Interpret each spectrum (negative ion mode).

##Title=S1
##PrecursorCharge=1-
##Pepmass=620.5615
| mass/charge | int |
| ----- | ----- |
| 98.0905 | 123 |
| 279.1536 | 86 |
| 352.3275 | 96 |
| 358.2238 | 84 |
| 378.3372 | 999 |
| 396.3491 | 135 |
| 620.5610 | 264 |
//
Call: A weak lead: Cer 39:2;O3, C39H75NO4, [M-H]-. It comes off at 1076 s. Collision energy 30.

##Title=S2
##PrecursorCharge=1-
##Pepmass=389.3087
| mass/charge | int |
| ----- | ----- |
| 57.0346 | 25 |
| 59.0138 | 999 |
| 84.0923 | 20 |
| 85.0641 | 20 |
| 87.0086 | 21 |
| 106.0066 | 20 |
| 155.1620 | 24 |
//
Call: Tentative composition C22H45O3S-. A better scan would help confirm this. It comes off at 1077 s. Collision energy 30.

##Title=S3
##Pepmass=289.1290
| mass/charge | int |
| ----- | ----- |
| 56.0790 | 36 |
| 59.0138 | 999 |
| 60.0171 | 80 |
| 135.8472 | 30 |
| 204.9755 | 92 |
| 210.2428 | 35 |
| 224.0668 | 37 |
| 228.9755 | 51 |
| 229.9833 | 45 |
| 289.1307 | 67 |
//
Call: Tentative composition C13H21O7-. A better scan would help confirm this. The spectrum may be mixed. It comes off at 1077 s. Collision energy 30.

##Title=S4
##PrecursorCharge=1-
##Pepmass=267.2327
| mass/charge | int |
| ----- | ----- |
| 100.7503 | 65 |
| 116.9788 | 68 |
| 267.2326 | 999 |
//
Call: Tentative composition C17H31O2-. A better scan would help confirm this. It comes off at 1077 s. Collision energy 30.

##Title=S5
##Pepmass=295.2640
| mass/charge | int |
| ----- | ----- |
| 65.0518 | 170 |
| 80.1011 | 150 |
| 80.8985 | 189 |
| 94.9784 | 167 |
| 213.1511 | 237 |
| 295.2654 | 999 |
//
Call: Composition C19H35O2-; not identified further. Possibly formed in the source. The spectrum may be mixed. It comes off at 1076 s. Collision energy 30.

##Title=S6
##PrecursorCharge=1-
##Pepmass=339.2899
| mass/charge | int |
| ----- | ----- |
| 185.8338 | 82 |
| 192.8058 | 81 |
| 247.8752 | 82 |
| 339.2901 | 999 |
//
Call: Tentative composition C21H39O3-. It comes off at 1077 s. Collision energy 30.

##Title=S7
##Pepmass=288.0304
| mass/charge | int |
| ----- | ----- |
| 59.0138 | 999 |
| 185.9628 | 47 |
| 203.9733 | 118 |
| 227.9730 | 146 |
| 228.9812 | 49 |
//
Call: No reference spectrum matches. Ranked ion formulas (unconfirmed): C11H12Cl2N3O2- (100% of fragment height). The spectrum may be mixed. It comes off at 1077 s. Collision energy 30.

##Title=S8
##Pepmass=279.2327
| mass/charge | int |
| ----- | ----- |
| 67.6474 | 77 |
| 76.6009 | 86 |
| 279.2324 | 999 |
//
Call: Composition C18H31O2-; not identified further. Possibly formed in the source. It comes off at 1077 s. Collision energy 30.

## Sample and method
Organism or sample type: Caenorhabditis elegans
Acquired on: Thermo Orbitrap ID-X Tribrid
Preparation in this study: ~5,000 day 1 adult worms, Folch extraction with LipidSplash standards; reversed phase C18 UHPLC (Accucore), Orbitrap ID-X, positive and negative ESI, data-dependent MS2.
Medium: NGM plates with OP50, 51 mM NaCl
Genotype: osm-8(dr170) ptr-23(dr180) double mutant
Material: whole worms (day 1 adults)
Time: day 1 adult
Method: negative mode lipidomics, C18
Title: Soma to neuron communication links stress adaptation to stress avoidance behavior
